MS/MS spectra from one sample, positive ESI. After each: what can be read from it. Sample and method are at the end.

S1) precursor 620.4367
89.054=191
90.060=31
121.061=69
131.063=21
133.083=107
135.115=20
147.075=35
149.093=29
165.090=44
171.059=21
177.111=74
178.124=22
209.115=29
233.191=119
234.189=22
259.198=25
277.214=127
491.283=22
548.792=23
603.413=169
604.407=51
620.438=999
The ion is C32H62NO10+. A better scan would help confirm this. Elutes at 9.6 min.

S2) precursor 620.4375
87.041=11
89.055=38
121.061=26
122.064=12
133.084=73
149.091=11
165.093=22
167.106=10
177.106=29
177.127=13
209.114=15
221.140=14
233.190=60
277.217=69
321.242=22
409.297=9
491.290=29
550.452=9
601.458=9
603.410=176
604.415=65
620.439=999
Tentatively Igepal CA, CC(C)(C)CC(C)(C)c1ccc(OCCOCCOCCOCCOCCOCCOCCOCCOCCO)cc1 (C32H58O10, [M+NH4]+). Class: Benzene and substituted derivatives. (p = 0.57). Elutes at 9.6 min.
Annotated peaks: 620.439: C32H62NO10+ precursor; 603.410: C32H59O10+ (NH3 lost); 321.242: C20H33O3+; 277.217: C18H29O2+; 177.127: C12H17O+; 167.106: C10H15O2+
Possible structures for C32H58O10 [M+NH4]+ (probability): Igepal CA, CC(C)(C)CC(C)(C)c1ccc(OCCOCCOCCOCCOCCOCCOCCOCCOCCO)cc1, p=57%; CCCCCCCCc1ccc(OCCOCCOCCOCCOCCOCCOCCOCCOCCO)cc1, p=13%; not listed, p=30%

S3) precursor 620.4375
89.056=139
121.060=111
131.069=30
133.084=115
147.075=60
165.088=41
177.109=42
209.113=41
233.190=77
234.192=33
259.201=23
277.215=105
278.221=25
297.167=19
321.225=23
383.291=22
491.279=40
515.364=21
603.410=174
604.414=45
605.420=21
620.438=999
Tentatively Igepal CA, CC(C)(C)CC(C)(C)c1ccc(OCCOCCOCCOCCOCCOCCOCCOCCOCCO)cc1 (C32H58O10, [M+NH4]+). Elutes at 9.6 min.

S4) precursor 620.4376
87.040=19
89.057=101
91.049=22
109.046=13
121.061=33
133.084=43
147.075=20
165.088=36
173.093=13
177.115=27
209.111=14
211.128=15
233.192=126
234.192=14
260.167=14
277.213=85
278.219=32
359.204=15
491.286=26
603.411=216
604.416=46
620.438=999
Ion C32H62NO10+, likely [M+NH4]+ of C32H58O10; structure open. A better scan would help confirm this. (p = 0.78). Elutes at 9.7 min.
Annotated peaks: 620.438: C32H62NO10+ precursor; 603.411: C32H59O10+ (NH3 lost); 491.286: C24H43O10+; 359.204: C18H31O7+; 277.213: C18H29O2+
Possible structures for C32H58O10 [M+NH4]+ (probability): CCCCCCCCc1ccc(OCCOCCOCCOCCOCCOCCOCCOCCOCCO)cc1, p=35%; CC(C)CCCCCc1ccc(OCCOCCOCCOCCOCCOCCOCCOCCOCCO)cc1, p=11%; not listed, p=54%

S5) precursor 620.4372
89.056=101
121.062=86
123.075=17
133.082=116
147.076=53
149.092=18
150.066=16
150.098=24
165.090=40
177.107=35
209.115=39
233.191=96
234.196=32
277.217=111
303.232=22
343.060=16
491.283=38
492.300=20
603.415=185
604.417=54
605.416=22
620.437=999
Ion C32H62NO10+, likely [M+NH4]+ of C32H58O10; structure open. Elutes at 9.7 min.

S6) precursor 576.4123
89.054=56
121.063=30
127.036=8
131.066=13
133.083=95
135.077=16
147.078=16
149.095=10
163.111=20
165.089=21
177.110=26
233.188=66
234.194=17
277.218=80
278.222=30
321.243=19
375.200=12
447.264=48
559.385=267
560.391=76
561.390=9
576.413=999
[M+NH4]+ of C30H54O9, probably Anapoe-X-114, CC(C)(C)CC(C)(C)c1ccc(OCCOCCOCCOCCOCCOCCOCCOCCO)cc1. (p = 0.73). Elutes at 9.7 min.
Annotated peaks: 576.413: C30H58NO9+ precursor; 559.385: C30H55O9+ (NH3 lost); 375.200: C18H31O8+; 163.111: C11H15O+
Possible structures for C30H54O9 [M+NH4]+ (probability): Anapoe-X-114, CC(C)(C)CC(C)(C)c1ccc(OCCOCCOCCOCCOCCOCCOCCOCCO)cc1, p=73%; CCCCCCCCc1ccc(OCCOCCOCCOCCOCCOCCOCCOCCO)cc1, p=4%; not listed, p=23%

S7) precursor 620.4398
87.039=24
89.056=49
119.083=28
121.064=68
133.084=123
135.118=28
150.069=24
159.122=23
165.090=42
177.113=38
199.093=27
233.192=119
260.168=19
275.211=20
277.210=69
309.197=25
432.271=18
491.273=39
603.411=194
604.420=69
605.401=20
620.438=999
Tentative composition C32H62NO10+. (p = 0.58). Elutes at 9.7 min.
Annotated peaks: 620.438: C32H62NO10+ precursor; 603.411: C32H59O10+ (NH3 lost); 177.113: C8H17O4+
Possible structures for C32H58O10 [M+NH4]+ (probability): CCCCCCCCc1ccc(OCCOCCOCCOCCOCCOCCOCCOCCOCCO)cc1, p=23%; not listed, p=77%

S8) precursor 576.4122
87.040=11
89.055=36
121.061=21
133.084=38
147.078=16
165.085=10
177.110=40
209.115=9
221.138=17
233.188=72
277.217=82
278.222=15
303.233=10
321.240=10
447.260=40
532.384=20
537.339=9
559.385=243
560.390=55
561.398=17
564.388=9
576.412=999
[M+NH4]+ of C30H54O9, probably Anapoe-X-114, CC(C)(C)CC(C)(C)c1ccc(OCCOCCOCCOCCOCCOCCOCCOCCO)cc1. (p = 0.74). Elutes at 9.7 min.
Annotated peaks: 576.412: C30H58NO9+ precursor; 559.385: C30H55O9+ (NH3 lost); 532.384: C28H54NO8+ (C2H4O lost); 447.260: C22H39O9+ (piece *c1ccc(OCCOCCOCCOCCOCCOCCOCCOCCO)cc1); 303.233: C20H31O2+; 277.217: C18H29O2+ (piece *CCOCCOc1ccc(C(C)(C)CC(C)(C)C)cc1); 221.138: C10H21O5+ (piece *CCOCCOCCOCCOCCO); 177.110: C8H17O4+ (piece *CCOCCOCCOCCO)
Possible structures for C30H54O9 [M+NH4]+ (probability): Anapoe-X-114, CC(C)(C)CC(C)(C)c1ccc(OCCOCCOCCOCCOCCOCCOCCOCCO)cc1, p=74%; CCCCCCCCc1ccc(OCCOCCOCCOCCOCCOCCOCCOCCO)cc1, p=4%; not listed, p=22%

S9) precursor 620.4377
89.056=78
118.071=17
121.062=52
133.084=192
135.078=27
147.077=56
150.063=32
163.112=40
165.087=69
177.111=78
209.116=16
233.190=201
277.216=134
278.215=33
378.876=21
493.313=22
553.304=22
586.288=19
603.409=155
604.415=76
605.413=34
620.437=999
Tentatively Igepal CA, CC(C)(C)CC(C)(C)c1ccc(OCCOCCOCCOCCOCCOCCOCCOCCOCCO)cc1 (C32H58O10, [M+NH4]+). Class: Benzene and substituted derivatives. (p = 0.56). Elutes at 9.7 min.
Annotated peaks: 620.437: C32H62NO10+ precursor; 603.409: C32H59O10+ (NH3 lost); 277.216: C18H29O2+; 209.116: C12H17O3+; 177.111: C8H17O4+; 163.112: C11H15O+
Possible structures for C32H58O10 [M+NH4]+ (probability): Igepal CA, CC(C)(C)CC(C)(C)c1ccc(OCCOCCOCCOCCOCCOCCOCCOCCOCCO)cc1, p=56%; CCCCCCCCc1ccc(OCCOCCOCCOCCOCCOCCOCCOCCOCCO)cc1, p=13%; not listed, p=31%

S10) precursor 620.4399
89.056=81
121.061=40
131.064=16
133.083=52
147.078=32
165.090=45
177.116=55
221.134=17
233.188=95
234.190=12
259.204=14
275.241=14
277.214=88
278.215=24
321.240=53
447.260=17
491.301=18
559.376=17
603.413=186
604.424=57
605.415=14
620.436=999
Tentatively Igepal CA, CC(C)(C)CC(C)(C)c1ccc(OCCOCCOCCOCCOCCOCCOCCOCCOCCO)cc1 (C32H58O10, [M+NH4]+). Class: Benzene and substituted derivatives. (p = 0.55). Elutes at 9.7 min.
Annotated peaks: 620.436: C32H62NO10+ precursor; 603.413: C32H59O10+ (NH3 lost); 447.260: C22H39O9+; 321.240: C20H33O3+; 277.214: C18H29O2+; 259.204: C18H27O+; 147.078: C10H11O+
Possible structures for C32H58O10 [M+NH4]+ (probability): Igepal CA, CC(C)(C)CC(C)(C)c1ccc(OCCOCCOCCOCCOCCOCCOCCOCCOCCO)cc1, p=55%; CCCCCCCCc1ccc(OCCOCCOCCOCCOCCOCCOCCOCCOCCO)cc1, p=13%; not listed, p=32%

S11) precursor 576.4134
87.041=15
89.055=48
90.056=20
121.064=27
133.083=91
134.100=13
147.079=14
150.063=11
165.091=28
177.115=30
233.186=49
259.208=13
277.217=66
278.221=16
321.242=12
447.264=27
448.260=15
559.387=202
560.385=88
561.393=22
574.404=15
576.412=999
[M+NH4]+ of C30H54O9, probably Anapoe-X-114, CC(C)(C)CC(C)(C)c1ccc(OCCOCCOCCOCCOCCOCCOCCOCCO)cc1. (p = 0.73). Elutes at 9.7 min.
Annotated peaks: 576.412: C30H58NO9+ precursor; 559.387: C30H55O9+ (NH3 lost); 277.217: C18H29O2+ (piece *CCOCCOc1ccc(C(C)(C)CC(C)(C)C)cc1); 147.079: C10H11O+
Possible structures for C30H54O9 [M+NH4]+ (probability): Anapoe-X-114, CC(C)(C)CC(C)(C)c1ccc(OCCOCCOCCOCCOCCOCCOCCOCCO)cc1, p=73%; CCCCCCCCc1ccc(OCCOCCOCCOCCOCCOCCOCCOCCO)cc1, p=4%; not listed, p=23%

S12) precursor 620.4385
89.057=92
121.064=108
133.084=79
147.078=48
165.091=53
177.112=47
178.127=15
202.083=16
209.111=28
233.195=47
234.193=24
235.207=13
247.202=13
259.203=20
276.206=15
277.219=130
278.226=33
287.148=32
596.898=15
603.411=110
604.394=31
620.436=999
The ion is C32H62NO10+. A better scan would help confirm this. (p = 0.97). Elutes at 9.7 min.
Annotated peaks: 620.436: C32H62NO10+ precursor; 603.411: C32H59O10+ (NH3 lost); 287.148: C14H23O6+; 259.203: C18H27O+; 235.207: C16H27O+; 177.112: C8H17O4+; 147.078: C10H11O+

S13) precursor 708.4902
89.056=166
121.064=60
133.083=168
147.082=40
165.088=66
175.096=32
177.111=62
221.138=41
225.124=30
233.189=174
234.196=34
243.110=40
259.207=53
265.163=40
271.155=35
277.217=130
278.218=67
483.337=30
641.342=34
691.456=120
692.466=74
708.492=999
The ion is C36H70NO12+. A better scan would help confirm this. (p = 0.93). Elutes at 9.7 min.
Annotated peaks: 708.492: C36H70NO12+ precursor; 691.456: C36H67O12+ (NH3 lost); 277.217: C18H29O2+; 265.163: C12H25O6+; 259.207: C18H27O+; 221.138: C10H21O5+; 177.111: C8H17O4+; 175.096: C8H15O4+

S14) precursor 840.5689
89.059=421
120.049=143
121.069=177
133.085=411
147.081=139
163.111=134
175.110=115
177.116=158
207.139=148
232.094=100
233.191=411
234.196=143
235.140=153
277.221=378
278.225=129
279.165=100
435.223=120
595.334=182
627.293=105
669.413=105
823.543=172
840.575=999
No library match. Formula: undetermined. Losses from the precursor: NH3 to 823.543. By mass alone: 89.059 C4H9O2+. Commonly read as 89.059 (polyethylene glycol unit), though other structures fit. Elutes at 9.7 min.

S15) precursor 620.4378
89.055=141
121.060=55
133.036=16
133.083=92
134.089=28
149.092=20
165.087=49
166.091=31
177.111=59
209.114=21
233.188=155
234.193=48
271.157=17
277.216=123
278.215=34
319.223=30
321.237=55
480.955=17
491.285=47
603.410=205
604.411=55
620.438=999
Ion C32H62NO10+, likely [M+NH4]+ of C32H58O10; structure open. A better scan would help confirm this. (p = 0.78). Elutes at 9.7 min.
Annotated peaks: 620.438: C32H62NO10+ precursor; 603.410: C32H59O10+ (NH3 lost); 491.285: C24H43O10+; 319.223: C20H31O3+; 277.216: C18H29O2+; 177.111: C8H17O4+
Possible structures for C32H58O10 [M+NH4]+ (probability): CCCCCCCCc1ccc(OCCOCCOCCOCCOCCOCCOCCOCCOCCO)cc1, p=35%; CC(C)CCCCCc1ccc(OCCOCCOCCOCCOCCOCCOCCOCCOCCO)cc1, p=11%; not listed, p=54%

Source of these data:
Species: Citrus sinensis
Mass spectrometer: maXis 4G
Sample: material: leaf; extract: ethanol (100%)
Project: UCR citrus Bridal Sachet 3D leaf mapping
